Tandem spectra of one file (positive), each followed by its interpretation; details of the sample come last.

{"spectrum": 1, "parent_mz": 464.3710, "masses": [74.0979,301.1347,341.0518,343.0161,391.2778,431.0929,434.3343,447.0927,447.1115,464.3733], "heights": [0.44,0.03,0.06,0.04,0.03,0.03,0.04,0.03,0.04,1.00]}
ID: Best ion formula, uncertain: C28H50NO4+. A better scan would help confirm this. Observed at 8.1 min.

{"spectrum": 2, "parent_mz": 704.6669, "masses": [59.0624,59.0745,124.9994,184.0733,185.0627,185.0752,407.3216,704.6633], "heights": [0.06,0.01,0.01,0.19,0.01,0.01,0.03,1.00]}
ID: Tentative formulas, best first: C47H87NNaO+, score 0.27. Observed at 8.2 min.

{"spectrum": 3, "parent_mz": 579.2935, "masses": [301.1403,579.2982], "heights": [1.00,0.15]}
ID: The ion is C32H44NaO8+. A better scan would help confirm this. Observed at 8.2 min.
Peak assignments: 301.1403 = C16H22NaO4+ | 579.2982 = C32H44NaO8+ precursor

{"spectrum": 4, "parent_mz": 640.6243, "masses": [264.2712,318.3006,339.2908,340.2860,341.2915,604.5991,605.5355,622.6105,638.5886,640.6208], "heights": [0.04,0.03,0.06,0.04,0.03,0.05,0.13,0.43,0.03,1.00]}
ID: A weak lead: Cer 40:0;O3, C40H81NO4, [M+H]+. Observed at 8.2 min.
Peak assignments: 318.3006 = C18H40NO3+ | 604.5991 = C40H78NO2+ (loss of 2 H2O) | 622.6105 = C40H80NO3+ (loss of H2O) | 640.6208 = C40H82NO4+ precursor

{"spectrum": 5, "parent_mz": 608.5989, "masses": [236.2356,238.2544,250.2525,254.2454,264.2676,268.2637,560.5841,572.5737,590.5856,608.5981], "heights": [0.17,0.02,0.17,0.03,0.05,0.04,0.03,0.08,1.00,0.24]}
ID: A weak lead: Cer 39:1;O2, C39H77NO3, [M+H]+. Observed at 8.2 min.
Peak assignments: 250.2525 = C17H32N+ | 264.2676 = C18H34N+ | 572.5737 = C39H74NO+ (loss of 2 H2O) | 590.5856 = C39H76NO2+ (loss of H2O) | 608.5981 = C39H78NO3+ precursor

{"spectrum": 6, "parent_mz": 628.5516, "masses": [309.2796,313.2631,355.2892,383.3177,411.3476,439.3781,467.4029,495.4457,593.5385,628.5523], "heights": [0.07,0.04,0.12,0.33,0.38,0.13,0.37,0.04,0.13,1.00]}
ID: The ion is C37H74NO6+. A better scan would help confirm this. Observed at 8.2 min.

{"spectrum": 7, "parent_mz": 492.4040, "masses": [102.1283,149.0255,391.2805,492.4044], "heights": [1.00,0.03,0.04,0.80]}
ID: Best ion formula, uncertain: C30H54NO4+. Observed at 8.3 min.

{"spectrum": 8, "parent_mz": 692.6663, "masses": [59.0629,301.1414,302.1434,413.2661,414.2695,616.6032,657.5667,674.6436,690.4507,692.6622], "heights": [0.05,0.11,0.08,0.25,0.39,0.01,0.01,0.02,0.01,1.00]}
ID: Best ion formula, uncertain: C43H86N3O3+. This ion alone may not settle the call. Observed at 8.4 min.

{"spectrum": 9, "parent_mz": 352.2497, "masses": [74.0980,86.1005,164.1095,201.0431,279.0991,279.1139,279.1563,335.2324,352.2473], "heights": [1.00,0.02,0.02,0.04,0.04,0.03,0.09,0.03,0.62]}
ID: Best ion formula, uncertain: C20H34NO4+. A better scan would help confirm this. Observed at 8.4 min.

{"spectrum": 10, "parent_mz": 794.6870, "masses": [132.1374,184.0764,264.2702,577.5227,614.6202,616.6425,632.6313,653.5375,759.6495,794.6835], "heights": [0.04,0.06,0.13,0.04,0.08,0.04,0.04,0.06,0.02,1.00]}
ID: Mass differences fit H2O + NH3 to 759.6495, C6H10O5 to 632.6313. Fragments with one fitting formula: 132.1374 C7H18NO+. Observed at 8.4 min.

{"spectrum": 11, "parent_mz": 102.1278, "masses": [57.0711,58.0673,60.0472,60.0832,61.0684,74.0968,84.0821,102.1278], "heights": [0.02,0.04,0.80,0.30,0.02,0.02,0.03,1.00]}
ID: Best ion formula, uncertain: C6H16N+. Observed at 8.4 min.

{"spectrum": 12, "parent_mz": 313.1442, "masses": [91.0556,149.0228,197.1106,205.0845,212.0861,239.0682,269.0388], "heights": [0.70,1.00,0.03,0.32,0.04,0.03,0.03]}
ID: The ion is C19H21O4+. A better scan would help confirm this. Observed at 8.5 min.

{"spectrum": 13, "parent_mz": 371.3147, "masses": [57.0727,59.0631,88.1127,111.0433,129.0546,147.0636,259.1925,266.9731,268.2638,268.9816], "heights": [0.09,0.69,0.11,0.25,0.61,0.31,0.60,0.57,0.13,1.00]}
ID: Fragments with one fitting formula: 129.0546 C6H9O3+, 88.1127 C5H14N+. Observed at 8.5 min.

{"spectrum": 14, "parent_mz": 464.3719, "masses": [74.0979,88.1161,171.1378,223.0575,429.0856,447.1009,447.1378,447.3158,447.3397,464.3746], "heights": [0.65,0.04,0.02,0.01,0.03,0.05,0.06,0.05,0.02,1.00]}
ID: Best ion formula, uncertain: C28H50NO4+. A better scan would help confirm this. Observed at 8.6 min.

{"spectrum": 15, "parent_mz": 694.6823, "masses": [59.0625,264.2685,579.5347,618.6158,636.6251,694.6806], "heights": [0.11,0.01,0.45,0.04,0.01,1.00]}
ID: Likely inorganic or metal-containing ion. Observed at 8.6 min.

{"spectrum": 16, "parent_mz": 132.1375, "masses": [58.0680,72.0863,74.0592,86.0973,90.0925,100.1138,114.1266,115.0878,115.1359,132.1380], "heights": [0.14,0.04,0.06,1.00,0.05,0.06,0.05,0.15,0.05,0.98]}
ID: Best ion formula, uncertain: C7H18NO+. A better scan would help confirm this. Observed at 8.7 min.
Peak assignments: 74.0592 = C3H8NO+ (loss of C4H10) | 86.0973 = C5H12N+ (loss of C2H6O) | 114.1266 = C7H16N+ (loss of H2O) | 132.1380 = C7H18NO+ precursor

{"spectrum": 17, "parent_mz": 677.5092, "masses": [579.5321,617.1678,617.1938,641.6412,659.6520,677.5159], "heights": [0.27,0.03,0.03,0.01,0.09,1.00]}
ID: Likely inorganic or metal-containing ion. Observed at 8.7 min.

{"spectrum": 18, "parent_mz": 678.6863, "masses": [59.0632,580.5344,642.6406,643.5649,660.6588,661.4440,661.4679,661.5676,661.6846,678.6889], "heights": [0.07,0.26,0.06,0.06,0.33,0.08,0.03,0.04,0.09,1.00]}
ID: Likely inorganic or metal-containing ion. A better scan would help confirm this. Observed at 8.8 min.

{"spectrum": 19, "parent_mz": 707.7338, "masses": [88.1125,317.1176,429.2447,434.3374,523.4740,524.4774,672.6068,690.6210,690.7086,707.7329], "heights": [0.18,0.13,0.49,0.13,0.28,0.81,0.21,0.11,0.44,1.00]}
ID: Mass differences fit NH3 to 690.7086. Fragments with one fitting formula: 88.1125 C5H14N+. Observed at 8.8 min.

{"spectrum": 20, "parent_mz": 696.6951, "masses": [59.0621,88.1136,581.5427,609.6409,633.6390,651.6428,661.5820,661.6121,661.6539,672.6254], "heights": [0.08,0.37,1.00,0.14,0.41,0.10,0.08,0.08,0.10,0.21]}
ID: Likely inorganic or metal-containing ion. Observed at 8.9 min.

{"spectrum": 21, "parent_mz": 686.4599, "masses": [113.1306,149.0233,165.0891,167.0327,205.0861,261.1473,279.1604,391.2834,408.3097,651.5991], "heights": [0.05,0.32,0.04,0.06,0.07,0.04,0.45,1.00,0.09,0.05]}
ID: Best ion formula, uncertain: C40H64NO8+. This ion alone may not settle the call. Observed at 8.9 min.
Peak assignments: 149.0233 = C8H5O3+ | 167.0327 = C8H7O4+ | 205.0861 = C12H13O3+ | 279.1604 = C19H21NO+• | 391.2834 = C24H39O4+ | 408.3097 = C24H42NO4+

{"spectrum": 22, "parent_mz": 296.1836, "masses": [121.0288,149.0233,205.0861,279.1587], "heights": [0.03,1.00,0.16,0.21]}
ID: Likely Dibutyl phthalate, CCCCOC(=O)c1ccccc1C(=O)OCCCC or a close isomer (C16H22O4, [M+NH4]+). Class: Benzene and substituted derivatives. Observed at 8.9 min.
Possible structures for C16H22O4 [M+NH4]+ (probability): Dibutyl phthalate, CCCCOC(=O)c1ccccc1C(=O)OCCCC: 45% | Diisobutyl phthalate, CC(C)COC(=O)c1ccccc1C(=O)OCC(C)C: 3% | not listed: 52%
Peak assignments: 149.0233 = C8H5O3+ (loss of C8H21NO) | 279.1587 = C16H23O4+ (loss of NH3)

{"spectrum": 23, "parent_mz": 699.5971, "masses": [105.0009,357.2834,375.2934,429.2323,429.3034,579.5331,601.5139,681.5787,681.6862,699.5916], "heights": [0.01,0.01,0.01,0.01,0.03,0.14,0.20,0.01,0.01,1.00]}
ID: Likely inorganic or metal-containing ion. Observed at 9.0 min.

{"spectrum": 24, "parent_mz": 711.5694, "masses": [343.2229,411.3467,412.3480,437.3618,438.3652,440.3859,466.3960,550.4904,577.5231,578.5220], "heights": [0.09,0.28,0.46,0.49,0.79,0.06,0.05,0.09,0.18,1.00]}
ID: Best ion formula, uncertain: C47H76NaO3+. This ion alone may not settle the call. Observed at 9.2 min.

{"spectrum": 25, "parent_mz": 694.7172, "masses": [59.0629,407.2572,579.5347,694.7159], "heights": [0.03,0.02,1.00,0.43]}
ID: Likely inorganic or metal-containing ion. Observed at 9.3 min.

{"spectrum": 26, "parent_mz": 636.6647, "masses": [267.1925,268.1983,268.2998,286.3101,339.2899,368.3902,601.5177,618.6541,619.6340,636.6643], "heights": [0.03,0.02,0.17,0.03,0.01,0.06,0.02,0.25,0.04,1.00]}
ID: [M+H]+ of C42H85NO2; a weak lead is N-[(2S,3R)-3-hydroxyoctadecan-2-yl]tetracosanamide, CCCCCCCCCCCCCCCCCCCCCCCC(=O)NC(C)C(O)CCCCCCCCCCCCCCC or something close to it. Observed at 9.4 min.
Possible structures for C42H85NO2 [M+H]+ (probability): N-[(2S,3R)-3-hydroxyoctadecan-2-yl]tetracosanamide, CCCCCCCCCCCCCCCCCCCCCCCC(=O)NC(C)C(O)CCCCCCCCCCCCCCC: 52% | N-(1-hydroxyoctadecan-2-yl)tetracosanamide, CCCCCCCCCCCCCCCCCCCCCCCC(=O)NC(CO)CCCCCCCCCCCCCCCC: 5% | not listed: 43%
Peak assignments: 268.2998 = C18H38N+ | 286.3101 = C18H40NO+ | 618.6541 = C42H84NO+ (loss of H2O) | 636.6643 = C42H86NO2+ precursor

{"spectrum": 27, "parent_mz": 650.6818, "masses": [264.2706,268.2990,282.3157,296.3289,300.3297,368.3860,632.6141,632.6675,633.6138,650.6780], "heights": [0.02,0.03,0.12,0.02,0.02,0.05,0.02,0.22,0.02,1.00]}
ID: Tentative formulas, best first: C43H88NO2+, score 0.95. Top candidate: [M+H]+ of C43H87NO2. Under C43H88NO2+: peaks explained: 632.6675 C43H86NO+, 282.3157 C19H40N+, 268.2990 C18H38N+. Observed at 9.4 min.

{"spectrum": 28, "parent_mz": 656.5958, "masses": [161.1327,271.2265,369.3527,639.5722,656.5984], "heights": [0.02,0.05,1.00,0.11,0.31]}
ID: Ion C43H78NO3+, likely [M+NH4]+ of C43H74O3; structure open. Class: Steroids and steroid derivatives. Observed at 9.4 min.
Peak assignments: 271.2265 = C16H31O3+ | 369.3527 = C27H45+ | 639.5722 = C43H75O3+ (loss of NH3) | 656.5984 = C43H78NO3+ precursor

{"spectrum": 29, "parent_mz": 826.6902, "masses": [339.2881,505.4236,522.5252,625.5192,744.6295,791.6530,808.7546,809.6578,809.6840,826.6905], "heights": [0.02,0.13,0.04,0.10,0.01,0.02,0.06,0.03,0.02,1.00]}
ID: Best ion formula, uncertain: C52H92NO6+. Observed at 9.5 min.
Peak assignments: 339.2881 = C21H39O3+ | 505.4236 = C32H57O4+ | 522.5252 = C34H68NO2+ | 625.5192 = C41H69O4+ | 744.6295 = C50H82NO3+ (loss of C2H10O3) | 791.6530 = C52H87O5+ (loss of H2O + NH3) | 809.6840 = C52H91NO5+• | 826.6905 = C52H92NO6+ precursor

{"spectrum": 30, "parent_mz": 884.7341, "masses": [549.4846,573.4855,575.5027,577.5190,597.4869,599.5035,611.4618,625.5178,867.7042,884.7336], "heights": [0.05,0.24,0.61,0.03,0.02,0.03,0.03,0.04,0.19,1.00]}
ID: Best ion formula, uncertain: C55H98NO7+. Observed at 9.5 min.
Peak assignments: 549.4846 = C35H65O4+ | 573.4855 = C37H65O4+ | 575.5027 = C37H67O4+ | 577.5190 = C37H69O4+ | 599.5035 = C39H67O4+ | 625.5178 = C41H69O4+ | 867.7042 = C55H95O7+ (loss of NH3) | 884.7336 = C55H98NO7+ precursor

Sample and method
Source given for the study: Homo sapiens
Clinical group: Pre-diabetic
Neuropathy: Neuropathy
Method: reversed-phase LC-MS QTOF positive mode
Study: Metabolomics Workbench ST000744 - GNPS - Metabolomics of intensive weight management clinic (IWMC) weight loss
